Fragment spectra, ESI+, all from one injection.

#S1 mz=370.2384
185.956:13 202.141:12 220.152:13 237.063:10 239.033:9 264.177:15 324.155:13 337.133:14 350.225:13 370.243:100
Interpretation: Tentative composition C16H36NO8+. This scan alone may not settle the call. Retention 1.9 min.

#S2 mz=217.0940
144.081:100[C10H10N+] 144.107:4 149.940:10 171.086:14 174.950:16 217.095:66[C10H14N2NaO2+ precursor]
Interpretation: Tentative composition C10H14N2NaO2+. This scan alone may not settle the call. (p = 0.74). Retention 1.9 min.

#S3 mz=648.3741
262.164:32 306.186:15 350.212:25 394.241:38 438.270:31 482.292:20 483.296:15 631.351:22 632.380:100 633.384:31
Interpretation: Losses from the precursor: NH3 to 631.351. Formula candidates: C35H54NO10+, score 0.50; C28H58NO15+, score 0.20. The first would be C35H50O10 as [M+NH4]+. If C35H54NO10+: main product ions: 631.351 C35H51O10+, 483.296 C26H43O8+, 438.270 C20H40NO9+, 350.212 C23H28NO2+, 306.186 C21H24NO+, 262.164 C12H24NO5+. Retention 2.9 min.

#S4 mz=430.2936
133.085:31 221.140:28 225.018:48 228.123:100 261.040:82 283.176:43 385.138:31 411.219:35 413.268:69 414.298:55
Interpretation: Losses from the precursor: NH3 to 413.268. Retention 3.1 min.

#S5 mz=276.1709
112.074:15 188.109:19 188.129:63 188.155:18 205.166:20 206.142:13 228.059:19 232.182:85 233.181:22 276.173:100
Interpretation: Losses from the precursor: CO2 to 232.182. Formula candidates: C15H22N3O2+, score 0.47. Retention 3.3 min.

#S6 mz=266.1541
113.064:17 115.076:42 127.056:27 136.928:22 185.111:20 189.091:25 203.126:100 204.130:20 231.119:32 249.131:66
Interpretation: Losses from the precursor: H2O + NH3 to 231.119. Retention 3.3 min.

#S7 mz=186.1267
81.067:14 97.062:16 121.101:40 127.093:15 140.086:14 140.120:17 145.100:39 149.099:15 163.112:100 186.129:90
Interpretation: Losses from the precursor: CH2O2 to 140.120, C2H6O to 140.086. Retention 3.5 min.

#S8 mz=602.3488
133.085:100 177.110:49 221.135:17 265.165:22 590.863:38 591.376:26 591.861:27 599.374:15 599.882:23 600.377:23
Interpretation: Unknown. Retention 3.6 min.

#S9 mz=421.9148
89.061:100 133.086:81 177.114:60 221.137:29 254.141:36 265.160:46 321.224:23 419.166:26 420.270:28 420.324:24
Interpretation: By mass alone: 89.061 C4H9O2+. Retention 3.6 min.

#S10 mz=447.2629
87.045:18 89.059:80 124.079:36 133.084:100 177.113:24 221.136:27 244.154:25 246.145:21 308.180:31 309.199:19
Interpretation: By mass alone: 89.059 C4H9O2+, 87.045 C4H7O2+. Retention 3.7 min.

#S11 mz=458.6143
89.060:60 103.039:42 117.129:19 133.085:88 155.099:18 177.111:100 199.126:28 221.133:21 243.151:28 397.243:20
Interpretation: By mass alone: 117.129 C7H17O+, 89.060 C4H9O2+. Retention 3.7 min.

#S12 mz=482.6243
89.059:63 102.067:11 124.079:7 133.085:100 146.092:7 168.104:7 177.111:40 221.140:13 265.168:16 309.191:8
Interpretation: By mass alone: 89.059 C4H9O2+. Retention 3.7 min.

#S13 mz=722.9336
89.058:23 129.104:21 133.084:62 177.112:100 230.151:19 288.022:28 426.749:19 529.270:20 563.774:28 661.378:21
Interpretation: By mass alone: 89.058 C4H9O2+. Retention 3.8 min.

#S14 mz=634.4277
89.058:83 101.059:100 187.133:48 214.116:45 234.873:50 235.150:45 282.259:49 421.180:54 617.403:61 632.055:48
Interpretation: Losses from the precursor: NH3 to 617.403. By mass alone: 89.058 C4H9O2+. Retention 3.8 min.

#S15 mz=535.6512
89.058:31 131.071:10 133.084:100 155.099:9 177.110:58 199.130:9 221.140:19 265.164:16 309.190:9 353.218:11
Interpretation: By mass alone: 89.058 C4H9O2+. Retention 3.8 min.

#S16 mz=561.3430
87.046:14 89.059:60[C4H9O2+] 124.083:11 133.085:100[C6H13O3+] 155.098:17 177.111:79[C8H17O4+] 190.118:12 199.126:31 265.165:16[C12H25O6+] 543.379:11
Interpretation: Tentative composition C25H53O13+. (p = 0.54). Retention 3.9 min.
Structure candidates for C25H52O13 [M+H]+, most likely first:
  COCCOCCOCCOCCOCCOCCOCCOCCOCCOCCOCCOCCO 0.37
  not listed 0.63

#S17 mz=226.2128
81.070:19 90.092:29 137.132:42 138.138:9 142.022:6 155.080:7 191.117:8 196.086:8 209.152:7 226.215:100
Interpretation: By mass alone: 90.092 C4H12NO+. Retention 3.9 min.

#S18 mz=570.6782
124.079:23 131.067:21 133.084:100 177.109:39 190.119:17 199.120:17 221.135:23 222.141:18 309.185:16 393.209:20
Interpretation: No annotation. Retention 3.9 min.

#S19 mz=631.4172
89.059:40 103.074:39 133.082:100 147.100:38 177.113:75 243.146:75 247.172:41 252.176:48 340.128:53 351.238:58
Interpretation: By mass alone: 89.059 C4H9O2+. Retention 4.0 min.

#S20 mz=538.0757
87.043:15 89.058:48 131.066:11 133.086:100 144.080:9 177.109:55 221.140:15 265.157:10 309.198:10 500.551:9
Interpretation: By mass alone: 89.058 C4H9O2+, 87.043 C4H7O2+. Retention 4.1 min.

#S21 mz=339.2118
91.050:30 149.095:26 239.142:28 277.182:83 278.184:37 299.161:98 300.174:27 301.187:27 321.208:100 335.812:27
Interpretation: Not annotated. Retention 4.3 min.

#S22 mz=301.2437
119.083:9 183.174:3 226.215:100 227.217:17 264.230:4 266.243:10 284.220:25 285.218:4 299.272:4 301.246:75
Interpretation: Formula candidates: C15H33N4S+, score 0.27. Retention 4.6 min.

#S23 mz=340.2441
173.131:30[C13H17+] 246.239:12 259.201:48 274.233:19 277.217:20[C18H29O2+] 292.238:12 302.212:18 305.213:14[C19H29O3+] 323.221:100[C19H31O4+] 324.226:49
Interpretation: Tentative composition C19H34NO4+. Another ion of the same compound would help confirm this. (p = 0.59). Retention 4.8 min.

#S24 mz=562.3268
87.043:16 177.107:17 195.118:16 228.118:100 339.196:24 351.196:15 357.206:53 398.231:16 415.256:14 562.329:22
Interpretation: By mass alone: 87.043 C4H7O2+. Retention 5.2 min.

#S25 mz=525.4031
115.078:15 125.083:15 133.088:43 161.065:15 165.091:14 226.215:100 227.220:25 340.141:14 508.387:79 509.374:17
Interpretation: No annotation. Retention 5.4 min.

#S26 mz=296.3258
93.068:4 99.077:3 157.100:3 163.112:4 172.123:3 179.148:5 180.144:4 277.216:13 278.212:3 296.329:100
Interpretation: No confident match or formula. Retention 6.1 min.

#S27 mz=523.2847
133.082:2 221.138:1 240.231:2 399.267:1 399.305:14[C21H44NaO5+] 400.306:3 443.332:100[C23H48NaO6+] 444.336:25 445.338:6 479.262:4
Interpretation: Tentatively CCCCCCCCCCCCCOCCOCCOCCOCCOCCOS(=O)(=O)O or a related isomer (C23H48O9S, [M+Na]+). Class: Organic sulfuric acids and derivatives. (p = 0.63). Retention 6.2 min.
Structure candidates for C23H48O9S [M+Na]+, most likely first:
  CCCCCCCCCCCCCOCCOCCOCCOCCOCCOS(=O)(=O)O 0.63
  not listed 0.37

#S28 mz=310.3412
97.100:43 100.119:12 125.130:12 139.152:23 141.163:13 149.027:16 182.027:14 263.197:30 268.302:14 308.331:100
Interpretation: By mass alone: 97.100 C7H13+. Retention 6.3 min.

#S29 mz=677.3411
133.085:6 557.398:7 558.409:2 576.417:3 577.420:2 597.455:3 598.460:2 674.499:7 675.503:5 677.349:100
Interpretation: Unknown. Retention 6.3 min.

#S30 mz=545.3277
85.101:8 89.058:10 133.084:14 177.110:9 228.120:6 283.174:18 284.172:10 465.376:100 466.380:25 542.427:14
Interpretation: By mass alone: 89.058 C4H9O2+, 85.101 C6H13+. Retention 6.3 min.

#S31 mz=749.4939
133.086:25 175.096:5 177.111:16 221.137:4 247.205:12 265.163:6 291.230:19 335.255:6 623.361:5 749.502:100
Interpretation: Formula candidates: C41H69N2O10+, score 0.09. Retention 6.4 min.

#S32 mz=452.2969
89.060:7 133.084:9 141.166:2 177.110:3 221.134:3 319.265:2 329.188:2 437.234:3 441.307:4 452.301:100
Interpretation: By mass alone: 89.060 C4H9O2+. Retention 7.8 min.

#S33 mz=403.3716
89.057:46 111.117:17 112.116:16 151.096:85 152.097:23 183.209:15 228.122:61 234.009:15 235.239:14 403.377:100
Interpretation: By mass alone: 111.117 C8H15+. Retention 8.6 min.

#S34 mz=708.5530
227.200:100[C14H27O2+] 228.116:10 228.199:10 277.194:6[C21H25+] 355.068:5 389.244:6 421.336:5 641.431:6 705.501:9 708.561:59[C38H78NO10+ precursor]
Interpretation: Ion C38H78NO10+, likely [M+NH4]+ of C38H74O10; structure open. This scan alone may not settle the call. (p = 0.71). Retention 9.1 min.
Structure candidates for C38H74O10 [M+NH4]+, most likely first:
  CCCCCCCCCCCC(=O)OCCOCCOCCOCCOCCOCCOCCOC(=O)CCCCCCCCCCC 0.30
  not listed 0.70

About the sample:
Source: Homo sapiens
Instrument: maXis
Preparation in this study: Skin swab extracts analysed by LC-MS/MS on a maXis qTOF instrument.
Material: skin swab extract
Project: skin swabs
Tags: skin swabs, lesions
